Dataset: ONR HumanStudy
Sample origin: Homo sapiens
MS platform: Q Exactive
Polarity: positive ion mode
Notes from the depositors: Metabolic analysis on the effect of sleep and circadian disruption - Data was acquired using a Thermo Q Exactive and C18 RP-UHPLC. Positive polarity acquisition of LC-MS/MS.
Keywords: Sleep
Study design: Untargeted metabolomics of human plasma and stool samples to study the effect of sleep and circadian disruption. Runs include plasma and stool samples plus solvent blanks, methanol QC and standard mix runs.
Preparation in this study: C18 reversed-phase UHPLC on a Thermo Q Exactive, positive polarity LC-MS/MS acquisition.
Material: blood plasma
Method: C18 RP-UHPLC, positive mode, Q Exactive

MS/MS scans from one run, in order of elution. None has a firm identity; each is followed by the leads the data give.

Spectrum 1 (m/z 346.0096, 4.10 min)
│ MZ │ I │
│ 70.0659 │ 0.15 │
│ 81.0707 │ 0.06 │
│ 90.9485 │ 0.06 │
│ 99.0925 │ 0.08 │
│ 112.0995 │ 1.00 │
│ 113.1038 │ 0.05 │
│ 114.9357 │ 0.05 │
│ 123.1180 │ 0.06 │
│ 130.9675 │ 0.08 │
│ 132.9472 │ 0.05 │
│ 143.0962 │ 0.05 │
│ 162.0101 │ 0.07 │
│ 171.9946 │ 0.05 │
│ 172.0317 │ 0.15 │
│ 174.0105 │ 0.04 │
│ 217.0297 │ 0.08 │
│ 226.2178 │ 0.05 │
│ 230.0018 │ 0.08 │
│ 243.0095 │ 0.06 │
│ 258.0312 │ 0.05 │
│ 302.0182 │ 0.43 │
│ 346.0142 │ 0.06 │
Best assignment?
Likely metal adduct ion. (p = 0.58)

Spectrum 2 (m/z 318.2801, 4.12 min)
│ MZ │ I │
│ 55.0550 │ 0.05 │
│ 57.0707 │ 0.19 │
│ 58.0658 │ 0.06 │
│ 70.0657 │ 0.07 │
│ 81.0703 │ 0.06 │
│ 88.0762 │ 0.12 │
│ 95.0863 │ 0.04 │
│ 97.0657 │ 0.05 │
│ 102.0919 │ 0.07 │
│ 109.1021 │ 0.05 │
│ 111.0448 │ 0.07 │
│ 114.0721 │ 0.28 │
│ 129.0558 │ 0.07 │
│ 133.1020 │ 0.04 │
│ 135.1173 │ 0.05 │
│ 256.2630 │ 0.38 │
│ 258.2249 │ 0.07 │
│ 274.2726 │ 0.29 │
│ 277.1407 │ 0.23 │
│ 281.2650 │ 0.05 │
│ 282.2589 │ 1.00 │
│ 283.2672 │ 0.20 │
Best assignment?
Neutral losses: 2 H2O to 282.2589. Small ions: 111.0448 C6H7O2+, 102.0919 C5H12NO+, 88.0762 C4H10NO+, 81.0703 C6H9+, 70.0657 C4H8N+, 58.0658 C3H8N+, 57.0707 C4H9+. No confident formula. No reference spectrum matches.

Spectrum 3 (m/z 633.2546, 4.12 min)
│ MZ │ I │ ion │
│ 148.0753 │ 0.04 │ C9H10NO+ │
│ 187.0893 │ 0.05 │  │
│ 190.0867 │ 0.04 │ C11H12NO2+ │
│ 205.0972 │ 0.08 │ C11H13N2O2+ │
│ 229.1002 │ 0.04 │  │
│ 239.1208 │ 0.04 │  │
│ 255.1126 │ 0.15 │ C15H15N2O2+ │
│ 267.1166 │ 0.03 │  │
│ 271.1122 │ 0.04 │  │
│ 271.1478 │ 0.09 │ C21H19+ │
│ 284.1188 │ 0.04 │  │
│ 285.1219 │ 0.06 │ C16H17N2O3+ │
│ 286.1293 │ 0.06 │ C13H20NO6+ │
│ 299.1378 │ 1.00 │ C17H19N2O3+ │
│ 300.1408 │ 0.23 │  │
│ 301.1171 │ 0.08 │ C16H17N2O4+ │
│ 309.1233 │ 0.04 │ C18H17N2O3+ │
│ 315.1383 │ 0.04 │  │
│ 327.1325 │ 0.06 │ C18H19N2O4+ │
│ 427.1497 │ 0.09 │ C22H23N2O7+ │
│ 429.1637 │ 0.07 │  │
│ 633.2554 │ 0.14 │ precursor │
Identity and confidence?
Best ion formula, uncertain: C33H37N4O9+. (p = 0.66)

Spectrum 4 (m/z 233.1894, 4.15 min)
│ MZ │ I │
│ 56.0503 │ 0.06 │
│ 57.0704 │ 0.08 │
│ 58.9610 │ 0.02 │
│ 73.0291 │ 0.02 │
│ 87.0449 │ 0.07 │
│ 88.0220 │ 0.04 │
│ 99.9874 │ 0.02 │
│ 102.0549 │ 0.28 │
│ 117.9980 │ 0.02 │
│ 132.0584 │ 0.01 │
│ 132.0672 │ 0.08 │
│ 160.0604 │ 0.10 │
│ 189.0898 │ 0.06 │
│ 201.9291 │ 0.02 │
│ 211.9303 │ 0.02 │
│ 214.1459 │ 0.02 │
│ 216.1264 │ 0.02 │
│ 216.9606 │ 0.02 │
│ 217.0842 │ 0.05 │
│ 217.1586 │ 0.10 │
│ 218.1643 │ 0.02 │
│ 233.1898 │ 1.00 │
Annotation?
Best ion formula, uncertain: C16H25O+. The call may need more than this one scan.

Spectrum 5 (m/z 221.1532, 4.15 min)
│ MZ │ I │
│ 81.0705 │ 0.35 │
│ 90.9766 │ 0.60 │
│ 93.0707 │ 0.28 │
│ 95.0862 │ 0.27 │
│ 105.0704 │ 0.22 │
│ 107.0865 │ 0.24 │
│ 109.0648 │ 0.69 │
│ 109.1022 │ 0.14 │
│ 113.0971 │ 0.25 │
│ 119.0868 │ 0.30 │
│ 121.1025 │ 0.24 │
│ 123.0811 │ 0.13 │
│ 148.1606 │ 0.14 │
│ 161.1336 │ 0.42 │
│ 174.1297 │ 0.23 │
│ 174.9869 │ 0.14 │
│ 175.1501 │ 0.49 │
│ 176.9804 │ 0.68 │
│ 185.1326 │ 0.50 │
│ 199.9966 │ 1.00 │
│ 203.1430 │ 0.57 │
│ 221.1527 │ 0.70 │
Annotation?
Neutral losses: H2O to 203.1430, 2 H2O to 185.1326. Small ions: 123.0811 C8H11O+, 105.0704 C8H9+, 95.0862 C7H11+, 93.0707 C7H9+, 81.0705 C6H9+. No confident formula. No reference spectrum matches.

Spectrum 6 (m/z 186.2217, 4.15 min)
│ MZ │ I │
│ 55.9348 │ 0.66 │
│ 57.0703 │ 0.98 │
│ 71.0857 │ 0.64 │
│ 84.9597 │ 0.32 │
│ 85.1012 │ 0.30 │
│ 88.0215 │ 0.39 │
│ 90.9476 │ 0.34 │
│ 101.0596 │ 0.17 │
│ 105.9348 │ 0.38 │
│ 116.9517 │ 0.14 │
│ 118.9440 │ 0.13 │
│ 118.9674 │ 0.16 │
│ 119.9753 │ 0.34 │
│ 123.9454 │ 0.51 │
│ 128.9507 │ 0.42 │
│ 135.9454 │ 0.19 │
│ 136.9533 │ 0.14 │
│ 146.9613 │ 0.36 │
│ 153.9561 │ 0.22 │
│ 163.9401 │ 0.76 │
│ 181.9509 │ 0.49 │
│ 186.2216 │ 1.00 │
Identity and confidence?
Composition C12H28N+; not identified further. Much of the strong signal is not assigned to this ion.

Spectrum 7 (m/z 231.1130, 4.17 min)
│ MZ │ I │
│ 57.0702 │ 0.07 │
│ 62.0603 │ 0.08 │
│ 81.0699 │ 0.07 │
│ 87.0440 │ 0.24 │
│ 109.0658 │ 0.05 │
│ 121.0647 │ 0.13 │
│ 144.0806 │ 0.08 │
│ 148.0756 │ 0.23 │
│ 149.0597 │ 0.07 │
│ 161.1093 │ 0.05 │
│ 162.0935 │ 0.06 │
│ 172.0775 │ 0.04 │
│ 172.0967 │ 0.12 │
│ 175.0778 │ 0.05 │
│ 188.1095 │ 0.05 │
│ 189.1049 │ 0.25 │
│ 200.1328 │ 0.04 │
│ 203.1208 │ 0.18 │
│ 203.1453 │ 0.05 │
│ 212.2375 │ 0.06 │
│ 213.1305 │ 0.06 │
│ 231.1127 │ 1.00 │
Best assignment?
Best ion formula, uncertain: C13H15N2O2+.

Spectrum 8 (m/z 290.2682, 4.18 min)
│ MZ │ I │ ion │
│ 56.0498 │ 0.06 │ C3H6N+ │
│ 57.0707 │ 0.03 │ C4H9+ │
│ 58.0655 │ 0.06 │ C3H8N+ │
│ 71.0861 │ 0.02 │ C5H11+ │
│ 74.0602 │ 0.09 │ C3H8NO+ │
│ 81.0704 │ 0.01 │  │
│ 86.0607 │ 0.01 │  │
│ 88.0756 │ 0.09 │ C4H10NO+ │
│ 95.0862 │ 0.01 │  │
│ 97.0647 │ 0.11 │ C6H9O+ │
│ 109.0647 │ 0.07 │ C7H9O+ │
│ 110.0691 │ 0.01 │  │
│ 113.0604 │ 0.01 │  │
│ 118.0877 │ 0.04 │  │
│ 122.0812 │ 0.08 │ C4H12NO3+ │
│ 242.2253 │ 0.02 │  │
│ 242.2475 │ 0.37 │ C15H32NO+ │
│ 243.2510 │ 0.06 │  │
│ 268.2192 │ 0.01 │  │
│ 271.2085 │ 0.01 │  │
│ 272.2603 │ 0.02 │  │
│ 290.2680 │ 1.00 │ precursor │
What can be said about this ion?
Likely formula C16H35NO3 ([M+H]+, ion C16H36NO3+). Likely class: Organonitrogen compounds. (p = 0.87).
Candidates for C16H35NO3 [M+H]+, with the chance of each: N,N-bis(2-hydroxyethyl)dodecan-1-amine oxide, CCCCCCCCCCCC[N+]([O-])(CCO)CCO: 0.49; other: 0.51

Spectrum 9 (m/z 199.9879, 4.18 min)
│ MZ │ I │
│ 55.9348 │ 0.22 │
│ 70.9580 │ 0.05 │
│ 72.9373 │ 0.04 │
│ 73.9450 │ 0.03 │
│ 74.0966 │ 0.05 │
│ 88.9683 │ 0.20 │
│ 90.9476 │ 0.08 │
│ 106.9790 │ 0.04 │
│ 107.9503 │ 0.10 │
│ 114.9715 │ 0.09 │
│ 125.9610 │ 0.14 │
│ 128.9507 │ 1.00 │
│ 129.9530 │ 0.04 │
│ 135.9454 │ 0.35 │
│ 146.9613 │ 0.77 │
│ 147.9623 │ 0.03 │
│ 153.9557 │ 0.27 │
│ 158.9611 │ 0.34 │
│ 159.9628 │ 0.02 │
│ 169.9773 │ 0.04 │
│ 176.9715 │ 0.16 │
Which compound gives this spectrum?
Likely inorganic or metal-containing ion. (p = 0.80)

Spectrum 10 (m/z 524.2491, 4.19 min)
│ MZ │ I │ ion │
│ 81.0705 │ 0.03 │  │
│ 84.0815 │ 0.03 │  │
│ 89.0602 │ 0.04 │  │
│ 95.0861 │ 0.03 │  │
│ 104.1080 │ 0.09 │  │
│ 123.1171 │ 0.03 │  │
│ 162.0779 │ 0.03 │  │
│ 184.0760 │ 0.14 │ C12H10NO+ │
│ 215.1091 │ 0.05 │  │
│ 241.1980 │ 0.03 │  │
│ 243.1404 │ 0.04 │  │
│ 245.1584 │ 0.03 │  │
│ 267.1735 │ 0.29 │ C19H23O+ │
│ 268.1801 │ 0.03 │  │
│ 285.1837 │ 1.00 │ C19H25O2+ │
│ 286.1870 │ 0.23 │  │
│ 331.1898 │ 0.40 │ C20H27O4+ │
│ 332.1984 │ 0.12 │ C20H28O4+• │
│ 349.2803 │ 0.03 │  │
│ 452.2206 │ 0.03 │  │
│ 461.2230 │ 0.05 │  │
│ 486.2525 │ 0.03 │  │
What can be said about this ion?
Likely formula C26H34O10 ([M+NH4]+, ion C26H38NO10+). (p = 0.86)

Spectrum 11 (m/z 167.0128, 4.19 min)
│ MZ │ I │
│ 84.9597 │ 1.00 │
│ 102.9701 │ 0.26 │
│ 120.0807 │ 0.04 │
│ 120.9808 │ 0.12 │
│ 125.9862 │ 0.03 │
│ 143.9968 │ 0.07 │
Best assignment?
Likely inorganic or metal-containing ion. (p = 0.80)

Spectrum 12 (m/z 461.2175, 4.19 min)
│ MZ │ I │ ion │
│ 64.0694 │ 0.05 │  │
│ 69.0339 │ 0.06 │ C4H5O+ │
│ 81.0704 │ 0.10 │ C6H9+ │
│ 85.0152 │ 0.05 │  │
│ 85.0288 │ 0.08 │ C4H5O2+ │
│ 95.0862 │ 0.07 │ C7H11+ │
│ 123.1175 │ 0.07 │ C9H15+ │
│ 125.0697 │ 0.05 │  │
│ 133.0649 │ 0.67 │ C9H9O+ │
│ 197.0981 │ 0.23 │  │
│ 202.1094 │ 0.11 │  │
│ 215.1093 │ 0.33 │  │
│ 225.1290 │ 0.18 │  │
│ 227.2058 │ 0.06 │  │
│ 243.1393 │ 0.10 │  │
│ 244.1440 │ 0.08 │  │
│ 267.1737 │ 0.99 │ C19H23O+ │
│ 268.1819 │ 0.25 │ C19H24O+• │
│ 285.1839 │ 1.00 │ C19H25O2+ │
│ 286.1920 │ 0.28 │ C19H26O2+• │
What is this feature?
Likely formula C25H32O8 ([M+H]+, ion C25H33O8+). (p = 0.84)

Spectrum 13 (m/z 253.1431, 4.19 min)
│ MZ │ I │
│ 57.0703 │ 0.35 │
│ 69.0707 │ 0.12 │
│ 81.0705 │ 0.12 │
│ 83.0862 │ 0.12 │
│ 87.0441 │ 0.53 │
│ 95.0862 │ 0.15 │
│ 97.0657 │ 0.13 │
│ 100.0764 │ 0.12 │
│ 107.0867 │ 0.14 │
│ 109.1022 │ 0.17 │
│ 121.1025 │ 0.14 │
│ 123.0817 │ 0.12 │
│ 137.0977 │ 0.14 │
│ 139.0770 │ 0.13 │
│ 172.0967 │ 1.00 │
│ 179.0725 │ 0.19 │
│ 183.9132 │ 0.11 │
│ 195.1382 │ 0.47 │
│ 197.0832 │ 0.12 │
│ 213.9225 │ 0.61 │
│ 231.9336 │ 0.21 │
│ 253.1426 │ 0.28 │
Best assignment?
Composition C14H21O4+; not identified further. This scan alone may not settle the call.

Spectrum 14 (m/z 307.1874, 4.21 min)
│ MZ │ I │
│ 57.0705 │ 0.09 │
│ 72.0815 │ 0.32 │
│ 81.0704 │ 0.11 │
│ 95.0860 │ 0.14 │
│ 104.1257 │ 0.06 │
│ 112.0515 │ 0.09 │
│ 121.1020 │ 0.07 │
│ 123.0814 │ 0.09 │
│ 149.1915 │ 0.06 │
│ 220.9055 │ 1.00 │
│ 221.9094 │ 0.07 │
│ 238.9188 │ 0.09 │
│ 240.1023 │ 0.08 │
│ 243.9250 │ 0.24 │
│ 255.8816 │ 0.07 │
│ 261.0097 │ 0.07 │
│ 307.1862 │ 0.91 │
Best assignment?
Best ion formula, uncertain: C16H28NaO4+. The call may need more than this one scan. Much of the strong signal is not assigned to this ion.

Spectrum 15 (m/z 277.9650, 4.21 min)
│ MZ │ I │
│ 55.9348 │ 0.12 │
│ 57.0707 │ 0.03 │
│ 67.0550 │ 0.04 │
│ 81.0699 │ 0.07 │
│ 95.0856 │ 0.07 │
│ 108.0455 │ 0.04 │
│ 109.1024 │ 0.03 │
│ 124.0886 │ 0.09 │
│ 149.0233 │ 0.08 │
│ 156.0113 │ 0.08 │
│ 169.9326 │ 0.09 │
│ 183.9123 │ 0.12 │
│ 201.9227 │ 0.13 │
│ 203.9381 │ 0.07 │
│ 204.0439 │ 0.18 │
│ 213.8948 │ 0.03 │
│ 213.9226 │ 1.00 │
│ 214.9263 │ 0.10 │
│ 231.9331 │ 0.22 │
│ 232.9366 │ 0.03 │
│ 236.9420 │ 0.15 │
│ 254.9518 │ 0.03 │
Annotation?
Likely inorganic or metal-containing ion. (p = 0.80)
